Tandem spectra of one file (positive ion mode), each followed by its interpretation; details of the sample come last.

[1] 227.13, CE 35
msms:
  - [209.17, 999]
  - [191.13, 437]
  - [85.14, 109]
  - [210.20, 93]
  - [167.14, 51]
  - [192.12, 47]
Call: Tentative composition C12H19O4+. This spectrum alone may not be enough to confirm it. tR 1077 s.

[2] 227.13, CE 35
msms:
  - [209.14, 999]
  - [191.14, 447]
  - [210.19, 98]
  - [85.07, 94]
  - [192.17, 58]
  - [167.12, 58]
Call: Tentative composition C12H19O4+. This spectrum alone may not be enough to confirm it. tR 1082 s.

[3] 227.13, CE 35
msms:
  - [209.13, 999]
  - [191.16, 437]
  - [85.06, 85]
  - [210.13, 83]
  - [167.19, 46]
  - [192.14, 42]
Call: Tentative composition C12H19O4+. This spectrum alone may not be enough to confirm it. tR 1075 s.

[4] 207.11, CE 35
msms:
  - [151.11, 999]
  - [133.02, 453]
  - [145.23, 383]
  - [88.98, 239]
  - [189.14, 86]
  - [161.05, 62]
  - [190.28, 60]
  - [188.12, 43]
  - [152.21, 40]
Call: Tentative composition C11H15N2O2+. This spectrum alone may not be enough to confirm it. tR 851 s.

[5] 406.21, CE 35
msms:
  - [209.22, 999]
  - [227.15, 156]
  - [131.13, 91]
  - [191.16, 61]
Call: Tentative composition C18H32NO9+. This spectrum alone may not be enough to confirm it. tR 1039 s.

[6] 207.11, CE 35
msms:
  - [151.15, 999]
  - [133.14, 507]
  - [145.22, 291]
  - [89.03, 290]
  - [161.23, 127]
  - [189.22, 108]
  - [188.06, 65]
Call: Tentative composition C11H15N2O2+. This spectrum alone may not be enough to confirm it. tR 848 s.

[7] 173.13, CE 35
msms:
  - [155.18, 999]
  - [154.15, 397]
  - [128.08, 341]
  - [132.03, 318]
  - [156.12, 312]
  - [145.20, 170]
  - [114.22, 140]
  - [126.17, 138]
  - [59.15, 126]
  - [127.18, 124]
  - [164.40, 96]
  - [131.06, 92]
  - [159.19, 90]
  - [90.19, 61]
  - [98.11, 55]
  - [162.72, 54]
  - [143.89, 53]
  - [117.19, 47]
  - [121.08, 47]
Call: Tentative composition C8H17N2O2+. This spectrum alone may not be enough to confirm it. tR 733 s.

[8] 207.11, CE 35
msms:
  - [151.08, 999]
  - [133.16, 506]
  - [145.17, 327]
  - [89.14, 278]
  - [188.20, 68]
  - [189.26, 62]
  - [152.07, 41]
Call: Tentative composition C11H15N2O2+. This spectrum alone may not be enough to confirm it. tR 845 s.

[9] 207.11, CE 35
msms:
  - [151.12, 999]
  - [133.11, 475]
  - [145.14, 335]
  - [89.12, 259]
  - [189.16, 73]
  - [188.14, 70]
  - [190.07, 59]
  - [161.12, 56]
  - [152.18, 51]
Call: Tentative composition C11H15N2O2+. This spectrum alone may not be enough to confirm it. tR 846 s.

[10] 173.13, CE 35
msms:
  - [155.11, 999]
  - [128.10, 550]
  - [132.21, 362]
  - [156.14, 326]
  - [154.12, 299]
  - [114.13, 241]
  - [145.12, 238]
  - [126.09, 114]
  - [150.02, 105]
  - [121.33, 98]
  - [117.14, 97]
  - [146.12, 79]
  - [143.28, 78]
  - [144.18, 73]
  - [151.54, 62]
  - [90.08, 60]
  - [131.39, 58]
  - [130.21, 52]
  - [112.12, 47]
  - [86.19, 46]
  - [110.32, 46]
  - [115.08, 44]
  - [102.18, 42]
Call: Tentative composition C8H17N2O2+. This spectrum alone may not be enough to confirm it. tR 731 s.

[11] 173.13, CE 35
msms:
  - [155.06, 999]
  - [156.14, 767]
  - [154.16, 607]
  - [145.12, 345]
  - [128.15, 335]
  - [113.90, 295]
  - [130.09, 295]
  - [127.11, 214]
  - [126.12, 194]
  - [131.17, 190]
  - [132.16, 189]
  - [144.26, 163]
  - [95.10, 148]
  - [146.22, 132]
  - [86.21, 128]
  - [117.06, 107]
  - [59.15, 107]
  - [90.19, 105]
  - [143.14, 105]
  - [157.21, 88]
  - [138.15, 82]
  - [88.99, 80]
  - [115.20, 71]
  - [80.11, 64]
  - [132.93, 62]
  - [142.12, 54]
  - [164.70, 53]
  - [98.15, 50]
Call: Tentative composition C8H17N2O2+. This spectrum alone may not be enough to confirm it. tR 707 s.

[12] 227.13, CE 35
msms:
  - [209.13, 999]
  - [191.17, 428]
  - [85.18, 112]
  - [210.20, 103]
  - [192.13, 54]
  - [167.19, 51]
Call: Tentative composition C12H19O4+. This spectrum alone may not be enough to confirm it. tR 1083 s.

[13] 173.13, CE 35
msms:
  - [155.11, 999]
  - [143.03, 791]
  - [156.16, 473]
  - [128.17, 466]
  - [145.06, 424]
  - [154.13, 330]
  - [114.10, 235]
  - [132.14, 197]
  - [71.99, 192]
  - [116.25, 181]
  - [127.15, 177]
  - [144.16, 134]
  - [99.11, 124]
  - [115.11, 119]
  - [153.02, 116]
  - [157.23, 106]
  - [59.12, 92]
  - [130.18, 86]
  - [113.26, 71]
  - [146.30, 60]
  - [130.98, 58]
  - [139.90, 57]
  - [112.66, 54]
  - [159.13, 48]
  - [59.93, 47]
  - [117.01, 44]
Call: Tentative composition C8H17N2O2+. This spectrum alone may not be enough to confirm it. tR 700 s.

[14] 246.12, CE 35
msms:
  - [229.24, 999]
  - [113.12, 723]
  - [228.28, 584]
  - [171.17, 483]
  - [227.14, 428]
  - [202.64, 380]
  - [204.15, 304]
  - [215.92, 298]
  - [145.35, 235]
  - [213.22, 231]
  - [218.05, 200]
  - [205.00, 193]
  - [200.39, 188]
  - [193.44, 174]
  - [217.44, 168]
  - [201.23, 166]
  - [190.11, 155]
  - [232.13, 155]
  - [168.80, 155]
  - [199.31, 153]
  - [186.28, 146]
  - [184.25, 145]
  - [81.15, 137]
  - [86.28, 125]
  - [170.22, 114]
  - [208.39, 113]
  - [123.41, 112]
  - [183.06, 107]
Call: Tentative composition C13H16N3O2+. This spectrum alone may not be enough to confirm it. tR 984 s.

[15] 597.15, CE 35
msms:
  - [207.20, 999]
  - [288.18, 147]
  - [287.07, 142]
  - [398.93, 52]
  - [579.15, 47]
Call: Tentative composition C30H26N2NaO10+. This spectrum alone may not be enough to confirm it. tR 1221 s.

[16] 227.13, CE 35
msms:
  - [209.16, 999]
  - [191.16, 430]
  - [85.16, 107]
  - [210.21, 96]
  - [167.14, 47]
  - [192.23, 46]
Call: Tentative composition C12H19O4+. This spectrum alone may not be enough to confirm it. tR 1079 s.

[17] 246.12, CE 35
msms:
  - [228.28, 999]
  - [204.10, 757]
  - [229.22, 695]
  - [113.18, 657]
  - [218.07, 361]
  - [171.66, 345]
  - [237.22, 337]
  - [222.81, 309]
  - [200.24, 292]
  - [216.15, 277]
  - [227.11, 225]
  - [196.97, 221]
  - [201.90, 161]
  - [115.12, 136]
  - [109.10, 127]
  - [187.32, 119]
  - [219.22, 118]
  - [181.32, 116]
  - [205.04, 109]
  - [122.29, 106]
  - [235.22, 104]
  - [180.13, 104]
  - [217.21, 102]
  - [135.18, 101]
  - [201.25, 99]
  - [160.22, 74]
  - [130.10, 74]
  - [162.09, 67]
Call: Tentative composition C13H16N3O2+. This spectrum alone may not be enough to confirm it. The spectrum may be mixed. tR 988 s.

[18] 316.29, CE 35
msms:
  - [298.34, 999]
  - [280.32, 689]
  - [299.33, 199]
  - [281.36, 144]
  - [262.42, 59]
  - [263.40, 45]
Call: Tentative composition C18H38NO3+. This spectrum alone may not be enough to confirm it. The spectrum may be mixed. tR 2012 s.

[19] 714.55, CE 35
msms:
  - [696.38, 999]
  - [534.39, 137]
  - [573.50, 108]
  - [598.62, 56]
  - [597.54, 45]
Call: Tentative composition C40H76NO9+. This spectrum alone may not be enough to confirm it. tR 1769 s.

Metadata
Species named by the depositors: Glycine max
Instrument: LTQ-FT (Thermo Fisher Scientific)
Run details: cultivar: Tanbakuro; tissue: green seed; organism: Glycine max
Study: Comparison of seed metabolites among soybean varieties
